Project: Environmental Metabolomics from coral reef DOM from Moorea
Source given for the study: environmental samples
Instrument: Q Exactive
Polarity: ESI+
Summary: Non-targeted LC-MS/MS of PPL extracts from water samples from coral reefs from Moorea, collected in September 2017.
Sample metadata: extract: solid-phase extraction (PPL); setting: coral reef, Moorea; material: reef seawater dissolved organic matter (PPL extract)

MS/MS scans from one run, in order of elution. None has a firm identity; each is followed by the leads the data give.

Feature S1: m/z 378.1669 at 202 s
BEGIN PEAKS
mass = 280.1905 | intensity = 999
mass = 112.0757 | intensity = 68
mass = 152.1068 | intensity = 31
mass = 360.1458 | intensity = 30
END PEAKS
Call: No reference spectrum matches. No confident formula. Fragments with one fitting formula: 112.0757 C6H10NO+.

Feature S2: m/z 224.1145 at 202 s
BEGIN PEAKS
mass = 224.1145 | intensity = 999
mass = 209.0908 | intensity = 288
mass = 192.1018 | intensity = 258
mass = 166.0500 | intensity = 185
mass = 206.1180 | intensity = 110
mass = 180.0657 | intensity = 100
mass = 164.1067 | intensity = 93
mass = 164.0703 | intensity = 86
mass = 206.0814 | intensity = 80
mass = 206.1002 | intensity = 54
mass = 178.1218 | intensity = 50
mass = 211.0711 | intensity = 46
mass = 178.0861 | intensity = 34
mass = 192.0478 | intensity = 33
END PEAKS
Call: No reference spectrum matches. No confident formula. Fragments with one fitting formula: 164.1067 C10H14NO+.

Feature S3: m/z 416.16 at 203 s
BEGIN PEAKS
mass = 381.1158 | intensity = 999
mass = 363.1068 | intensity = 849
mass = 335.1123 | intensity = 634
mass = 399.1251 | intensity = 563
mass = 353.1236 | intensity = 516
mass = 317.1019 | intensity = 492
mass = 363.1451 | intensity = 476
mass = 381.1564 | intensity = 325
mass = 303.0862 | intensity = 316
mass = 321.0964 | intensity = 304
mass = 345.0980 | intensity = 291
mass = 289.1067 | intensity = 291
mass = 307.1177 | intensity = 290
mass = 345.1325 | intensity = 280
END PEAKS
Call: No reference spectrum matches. No confident formula.

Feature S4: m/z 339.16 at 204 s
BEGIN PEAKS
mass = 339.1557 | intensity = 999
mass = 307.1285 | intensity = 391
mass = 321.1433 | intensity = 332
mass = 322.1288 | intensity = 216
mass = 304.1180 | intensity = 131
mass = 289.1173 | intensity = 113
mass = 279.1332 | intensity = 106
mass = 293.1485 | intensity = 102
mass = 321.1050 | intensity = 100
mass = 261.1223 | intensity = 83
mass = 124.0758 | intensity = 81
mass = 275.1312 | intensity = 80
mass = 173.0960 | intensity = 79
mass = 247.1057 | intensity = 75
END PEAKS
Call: Probably not a sample metabolite as such: calcium adduct ion, CaC15H27N2O4+. (p = 0.58)

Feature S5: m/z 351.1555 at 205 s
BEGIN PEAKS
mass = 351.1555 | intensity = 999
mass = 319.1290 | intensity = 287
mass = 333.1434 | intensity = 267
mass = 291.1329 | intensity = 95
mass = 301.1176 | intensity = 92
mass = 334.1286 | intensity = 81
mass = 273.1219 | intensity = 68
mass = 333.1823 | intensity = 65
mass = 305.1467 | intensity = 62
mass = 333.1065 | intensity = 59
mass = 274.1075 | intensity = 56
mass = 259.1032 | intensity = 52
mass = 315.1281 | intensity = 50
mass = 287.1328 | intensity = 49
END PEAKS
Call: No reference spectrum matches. No confident formula.

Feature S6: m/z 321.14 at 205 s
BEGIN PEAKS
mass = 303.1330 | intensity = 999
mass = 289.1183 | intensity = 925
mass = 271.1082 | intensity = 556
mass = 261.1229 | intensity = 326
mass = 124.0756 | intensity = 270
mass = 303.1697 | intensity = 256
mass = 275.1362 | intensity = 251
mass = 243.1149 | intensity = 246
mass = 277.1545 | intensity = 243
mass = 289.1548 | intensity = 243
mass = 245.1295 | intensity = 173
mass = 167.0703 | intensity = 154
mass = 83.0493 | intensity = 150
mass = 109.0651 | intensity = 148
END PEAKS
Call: Likely metal adduct ion. (p = 0.56)

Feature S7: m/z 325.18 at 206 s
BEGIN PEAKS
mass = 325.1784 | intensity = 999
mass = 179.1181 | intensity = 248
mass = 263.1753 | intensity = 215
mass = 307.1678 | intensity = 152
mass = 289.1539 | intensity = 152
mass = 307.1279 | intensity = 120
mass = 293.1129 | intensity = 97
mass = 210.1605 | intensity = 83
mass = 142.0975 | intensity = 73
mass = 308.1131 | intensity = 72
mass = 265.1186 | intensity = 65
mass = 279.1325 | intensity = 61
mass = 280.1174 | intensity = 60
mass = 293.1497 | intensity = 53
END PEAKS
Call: Probably not a sample metabolite as such: calcium adduct ion, CaC15H29N2O3+. (p = 0.57)

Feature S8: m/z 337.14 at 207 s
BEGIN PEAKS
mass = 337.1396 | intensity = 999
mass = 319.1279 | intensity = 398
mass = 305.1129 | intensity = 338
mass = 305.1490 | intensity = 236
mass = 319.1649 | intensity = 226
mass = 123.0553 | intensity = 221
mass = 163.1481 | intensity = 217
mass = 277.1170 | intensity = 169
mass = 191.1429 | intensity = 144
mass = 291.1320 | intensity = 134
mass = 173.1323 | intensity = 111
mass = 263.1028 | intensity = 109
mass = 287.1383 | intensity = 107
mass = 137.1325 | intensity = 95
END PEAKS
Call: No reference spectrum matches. No confident formula. Fragments with one fitting formula: 173.1323 C13H17+, 163.1481 C12H19+, 137.1325 C10H17+, 123.0553 C6H7N2O+.

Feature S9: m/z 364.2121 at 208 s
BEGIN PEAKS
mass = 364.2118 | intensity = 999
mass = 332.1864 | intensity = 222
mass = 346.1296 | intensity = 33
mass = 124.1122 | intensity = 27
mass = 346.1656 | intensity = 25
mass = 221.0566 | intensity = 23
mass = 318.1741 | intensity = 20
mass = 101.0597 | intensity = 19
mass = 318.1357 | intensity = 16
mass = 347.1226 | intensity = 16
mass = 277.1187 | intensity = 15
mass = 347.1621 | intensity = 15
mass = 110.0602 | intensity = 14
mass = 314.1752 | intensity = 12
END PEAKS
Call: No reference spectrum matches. No confident formula. Fragments with one fitting formula: 124.1122 C8H14N+, 110.0602 C6H8NO+, 101.0597 C5H9O2+.

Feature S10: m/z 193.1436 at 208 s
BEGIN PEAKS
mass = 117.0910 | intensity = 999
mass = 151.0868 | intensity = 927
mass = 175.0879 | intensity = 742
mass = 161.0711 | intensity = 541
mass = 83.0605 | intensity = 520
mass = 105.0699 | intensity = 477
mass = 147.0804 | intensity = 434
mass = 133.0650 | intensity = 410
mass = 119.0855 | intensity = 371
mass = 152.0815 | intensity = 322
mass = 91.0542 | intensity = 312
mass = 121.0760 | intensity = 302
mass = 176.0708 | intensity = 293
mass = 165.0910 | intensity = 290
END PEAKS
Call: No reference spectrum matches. No confident formula. Fragments with one fitting formula: 121.0760 C7H9N2+, 117.0910 C6H13O2+, 83.0605 C4H7N2+.

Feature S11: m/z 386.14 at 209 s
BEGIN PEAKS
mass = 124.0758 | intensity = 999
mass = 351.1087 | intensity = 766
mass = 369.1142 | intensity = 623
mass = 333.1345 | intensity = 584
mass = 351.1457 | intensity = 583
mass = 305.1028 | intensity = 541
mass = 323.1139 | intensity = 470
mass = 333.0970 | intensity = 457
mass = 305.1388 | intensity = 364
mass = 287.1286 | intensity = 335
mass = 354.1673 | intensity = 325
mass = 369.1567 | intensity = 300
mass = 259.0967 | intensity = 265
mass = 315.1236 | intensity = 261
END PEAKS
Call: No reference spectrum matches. No confident formula. Fragments with one fitting formula: 124.0758 C7H10NO+.

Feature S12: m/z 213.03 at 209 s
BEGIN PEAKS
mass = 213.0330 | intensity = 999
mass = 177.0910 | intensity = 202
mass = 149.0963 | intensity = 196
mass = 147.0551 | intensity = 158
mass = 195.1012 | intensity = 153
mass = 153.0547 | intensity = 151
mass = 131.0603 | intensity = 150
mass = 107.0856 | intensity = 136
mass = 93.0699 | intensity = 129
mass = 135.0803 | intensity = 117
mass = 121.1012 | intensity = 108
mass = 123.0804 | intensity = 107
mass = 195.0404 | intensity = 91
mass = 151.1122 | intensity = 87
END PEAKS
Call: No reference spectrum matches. No confident formula. Fragments with one fitting formula: 153.0547 C8H9O3+, 93.0699 C7H9+.

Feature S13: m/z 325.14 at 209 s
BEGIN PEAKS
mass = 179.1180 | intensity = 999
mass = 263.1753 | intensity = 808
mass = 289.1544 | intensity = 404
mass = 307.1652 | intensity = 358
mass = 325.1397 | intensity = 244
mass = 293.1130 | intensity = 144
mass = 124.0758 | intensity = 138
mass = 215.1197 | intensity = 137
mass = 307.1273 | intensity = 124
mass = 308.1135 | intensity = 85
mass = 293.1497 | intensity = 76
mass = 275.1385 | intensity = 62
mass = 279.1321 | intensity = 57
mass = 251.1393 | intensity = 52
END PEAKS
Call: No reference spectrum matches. No confident formula. Fragments with one fitting formula: 124.0758 C7H10NO+.

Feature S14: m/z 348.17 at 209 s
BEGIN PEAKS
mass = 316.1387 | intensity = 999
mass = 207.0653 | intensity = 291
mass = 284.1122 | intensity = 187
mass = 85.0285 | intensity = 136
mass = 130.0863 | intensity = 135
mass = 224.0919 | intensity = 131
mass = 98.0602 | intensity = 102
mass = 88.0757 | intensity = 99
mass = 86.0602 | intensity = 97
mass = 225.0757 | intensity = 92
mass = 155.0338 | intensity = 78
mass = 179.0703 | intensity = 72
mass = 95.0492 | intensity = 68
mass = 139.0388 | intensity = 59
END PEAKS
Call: Probably not a sample metabolite as such: calcium adduct ion, CaC14H30NO6+. (p = 0.50)

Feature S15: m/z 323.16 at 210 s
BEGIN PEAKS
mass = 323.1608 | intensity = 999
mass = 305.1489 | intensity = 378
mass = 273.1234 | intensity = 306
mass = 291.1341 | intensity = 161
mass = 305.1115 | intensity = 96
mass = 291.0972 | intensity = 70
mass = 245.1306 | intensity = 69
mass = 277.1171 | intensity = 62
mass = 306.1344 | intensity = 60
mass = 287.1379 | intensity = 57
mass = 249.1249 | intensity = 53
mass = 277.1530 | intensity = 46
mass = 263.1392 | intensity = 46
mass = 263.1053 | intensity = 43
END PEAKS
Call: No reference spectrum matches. No confident formula.

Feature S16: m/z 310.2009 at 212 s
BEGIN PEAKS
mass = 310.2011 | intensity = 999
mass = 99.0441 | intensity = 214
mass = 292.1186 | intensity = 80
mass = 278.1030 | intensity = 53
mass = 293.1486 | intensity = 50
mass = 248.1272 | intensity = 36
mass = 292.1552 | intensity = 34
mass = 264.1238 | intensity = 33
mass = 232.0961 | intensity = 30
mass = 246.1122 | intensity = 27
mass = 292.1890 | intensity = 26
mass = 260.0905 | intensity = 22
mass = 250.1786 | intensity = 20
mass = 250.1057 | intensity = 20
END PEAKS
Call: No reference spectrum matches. No confident formula. Fragments with one fitting formula: 99.0441 C5H7O2+.

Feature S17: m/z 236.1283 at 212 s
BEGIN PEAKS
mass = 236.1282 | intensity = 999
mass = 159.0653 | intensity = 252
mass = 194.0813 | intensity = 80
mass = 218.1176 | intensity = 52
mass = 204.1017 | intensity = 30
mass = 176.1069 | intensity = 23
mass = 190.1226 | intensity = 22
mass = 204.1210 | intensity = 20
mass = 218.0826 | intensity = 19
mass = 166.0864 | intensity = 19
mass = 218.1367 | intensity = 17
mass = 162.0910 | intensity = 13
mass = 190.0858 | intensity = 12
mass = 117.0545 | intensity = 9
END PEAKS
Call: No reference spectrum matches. No confident formula.

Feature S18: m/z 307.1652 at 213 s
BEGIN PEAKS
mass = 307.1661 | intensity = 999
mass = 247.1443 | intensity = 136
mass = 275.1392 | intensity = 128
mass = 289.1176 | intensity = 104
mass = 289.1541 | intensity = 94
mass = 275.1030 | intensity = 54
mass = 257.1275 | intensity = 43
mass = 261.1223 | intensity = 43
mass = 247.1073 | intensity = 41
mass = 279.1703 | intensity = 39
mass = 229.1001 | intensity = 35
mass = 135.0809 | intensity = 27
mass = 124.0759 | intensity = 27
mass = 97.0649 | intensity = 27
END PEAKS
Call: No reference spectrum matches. No confident formula. Fragments with one fitting formula: 135.0809 C9H11O+, 124.0759 C7H10NO+, 97.0649 C6H9O+.

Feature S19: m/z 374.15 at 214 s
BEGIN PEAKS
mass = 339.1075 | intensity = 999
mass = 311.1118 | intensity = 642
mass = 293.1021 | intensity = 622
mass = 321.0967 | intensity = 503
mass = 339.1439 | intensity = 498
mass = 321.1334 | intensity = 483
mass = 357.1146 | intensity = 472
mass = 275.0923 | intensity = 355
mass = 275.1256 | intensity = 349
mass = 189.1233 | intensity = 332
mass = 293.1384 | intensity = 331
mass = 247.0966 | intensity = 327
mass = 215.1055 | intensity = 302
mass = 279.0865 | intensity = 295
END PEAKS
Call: Probably not a sample metabolite as such: calcium adduct ion, CaC15H28NO7+. (p = 0.87)

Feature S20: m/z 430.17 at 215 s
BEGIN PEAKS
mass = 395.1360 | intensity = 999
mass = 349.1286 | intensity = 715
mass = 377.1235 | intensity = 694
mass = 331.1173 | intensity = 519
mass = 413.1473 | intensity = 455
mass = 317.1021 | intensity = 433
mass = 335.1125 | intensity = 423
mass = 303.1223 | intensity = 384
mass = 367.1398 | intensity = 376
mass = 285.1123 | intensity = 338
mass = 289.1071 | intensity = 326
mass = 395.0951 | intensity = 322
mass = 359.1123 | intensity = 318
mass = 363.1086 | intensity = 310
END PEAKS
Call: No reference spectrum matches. No confident formula.

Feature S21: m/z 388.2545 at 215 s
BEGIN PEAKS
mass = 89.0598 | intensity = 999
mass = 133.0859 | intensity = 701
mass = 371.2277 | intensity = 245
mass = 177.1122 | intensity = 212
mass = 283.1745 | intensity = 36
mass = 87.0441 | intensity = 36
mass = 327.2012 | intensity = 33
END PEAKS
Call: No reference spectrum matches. No confident formula. Fragments with one fitting formula: 133.0859 C6H13O3+, 89.0598 C4H9O2+.

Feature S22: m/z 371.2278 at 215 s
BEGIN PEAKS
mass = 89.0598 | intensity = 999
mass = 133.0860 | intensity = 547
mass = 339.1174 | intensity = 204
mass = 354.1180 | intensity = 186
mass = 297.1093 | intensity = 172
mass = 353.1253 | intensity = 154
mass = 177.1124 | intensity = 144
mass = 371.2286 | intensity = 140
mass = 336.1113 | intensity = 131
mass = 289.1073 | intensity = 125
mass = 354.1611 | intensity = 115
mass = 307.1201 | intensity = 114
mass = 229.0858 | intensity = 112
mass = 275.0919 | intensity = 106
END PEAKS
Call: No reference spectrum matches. No confident formula. Fragments with one fitting formula: 133.0860 C6H13O3+, 89.0598 C4H9O2+.

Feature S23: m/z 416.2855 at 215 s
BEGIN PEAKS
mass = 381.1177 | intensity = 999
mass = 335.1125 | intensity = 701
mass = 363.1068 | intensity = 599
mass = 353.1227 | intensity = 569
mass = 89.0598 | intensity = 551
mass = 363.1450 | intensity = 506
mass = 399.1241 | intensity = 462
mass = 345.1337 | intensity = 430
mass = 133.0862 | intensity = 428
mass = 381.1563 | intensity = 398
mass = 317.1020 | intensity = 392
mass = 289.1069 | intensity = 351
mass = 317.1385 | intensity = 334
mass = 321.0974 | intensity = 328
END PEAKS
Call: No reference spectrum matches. No confident formula. Fragments with one fitting formula: 133.0862 C6H13O3+, 89.0598 C4H9O2+.

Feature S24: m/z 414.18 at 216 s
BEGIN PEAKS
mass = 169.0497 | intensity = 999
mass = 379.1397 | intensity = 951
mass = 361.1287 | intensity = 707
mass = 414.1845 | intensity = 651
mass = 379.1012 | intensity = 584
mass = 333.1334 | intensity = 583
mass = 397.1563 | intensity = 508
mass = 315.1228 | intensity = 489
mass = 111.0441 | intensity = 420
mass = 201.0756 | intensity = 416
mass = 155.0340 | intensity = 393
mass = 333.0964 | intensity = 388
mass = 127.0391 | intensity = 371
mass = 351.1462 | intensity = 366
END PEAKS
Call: Likely metal adduct ion. This scan alone may not settle the call. (p = 0.73)

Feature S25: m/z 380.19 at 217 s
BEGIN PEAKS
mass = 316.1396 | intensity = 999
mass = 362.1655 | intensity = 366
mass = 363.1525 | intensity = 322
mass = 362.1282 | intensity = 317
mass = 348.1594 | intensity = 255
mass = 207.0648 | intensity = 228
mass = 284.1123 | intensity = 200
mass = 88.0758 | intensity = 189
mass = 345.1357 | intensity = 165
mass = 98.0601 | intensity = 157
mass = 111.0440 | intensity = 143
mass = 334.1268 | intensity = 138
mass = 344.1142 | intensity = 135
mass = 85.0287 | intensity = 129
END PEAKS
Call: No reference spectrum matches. No confident formula. Fragments with one fitting formula: 111.0440 C6H7O2+, 98.0601 C5H8NO+, 88.0758 C4H10NO+, 85.0287 C4H5O2+.

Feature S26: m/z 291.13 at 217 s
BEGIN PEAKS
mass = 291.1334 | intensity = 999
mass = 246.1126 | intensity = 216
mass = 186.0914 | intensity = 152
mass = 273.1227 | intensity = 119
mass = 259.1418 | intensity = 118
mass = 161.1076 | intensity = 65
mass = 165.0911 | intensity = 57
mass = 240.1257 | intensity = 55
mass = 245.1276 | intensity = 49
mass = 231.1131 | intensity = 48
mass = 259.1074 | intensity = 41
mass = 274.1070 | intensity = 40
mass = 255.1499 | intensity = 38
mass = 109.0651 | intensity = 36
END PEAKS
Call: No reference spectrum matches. No confident formula. Fragments with one fitting formula: 161.1076 C10H13N2+, 109.0651 C7H9O+.

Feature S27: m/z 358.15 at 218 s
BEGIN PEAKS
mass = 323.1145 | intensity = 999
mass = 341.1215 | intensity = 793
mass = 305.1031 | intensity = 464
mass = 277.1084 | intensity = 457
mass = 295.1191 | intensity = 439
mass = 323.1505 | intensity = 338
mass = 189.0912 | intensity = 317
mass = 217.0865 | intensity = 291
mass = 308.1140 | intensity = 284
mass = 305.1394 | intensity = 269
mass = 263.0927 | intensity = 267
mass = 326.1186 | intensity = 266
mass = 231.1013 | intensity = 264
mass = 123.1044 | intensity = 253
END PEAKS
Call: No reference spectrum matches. No confident formula.

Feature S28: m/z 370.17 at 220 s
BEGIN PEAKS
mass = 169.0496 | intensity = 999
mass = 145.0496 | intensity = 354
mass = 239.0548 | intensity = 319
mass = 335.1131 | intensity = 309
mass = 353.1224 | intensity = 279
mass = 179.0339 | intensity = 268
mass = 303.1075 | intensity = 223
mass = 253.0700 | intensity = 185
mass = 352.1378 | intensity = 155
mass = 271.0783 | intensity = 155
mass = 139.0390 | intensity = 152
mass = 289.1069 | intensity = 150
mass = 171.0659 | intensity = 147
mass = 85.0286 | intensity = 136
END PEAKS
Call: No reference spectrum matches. No confident formula. Fragments with one fitting formula: 169.0496 C8H9O4+, 145.0496 C6H9O4+, 139.0390 C7H7O3+, 85.0286 C4H5O2+.

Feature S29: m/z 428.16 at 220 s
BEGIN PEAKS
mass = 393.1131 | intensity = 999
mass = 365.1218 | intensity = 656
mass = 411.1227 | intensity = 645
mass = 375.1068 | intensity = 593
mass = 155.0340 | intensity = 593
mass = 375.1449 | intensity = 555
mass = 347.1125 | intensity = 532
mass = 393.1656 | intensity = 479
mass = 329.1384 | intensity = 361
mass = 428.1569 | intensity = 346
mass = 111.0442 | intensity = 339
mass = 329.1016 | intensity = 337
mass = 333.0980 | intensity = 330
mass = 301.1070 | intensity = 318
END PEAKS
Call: Likely metal adduct ion. This scan alone may not settle the call. (p = 0.73)
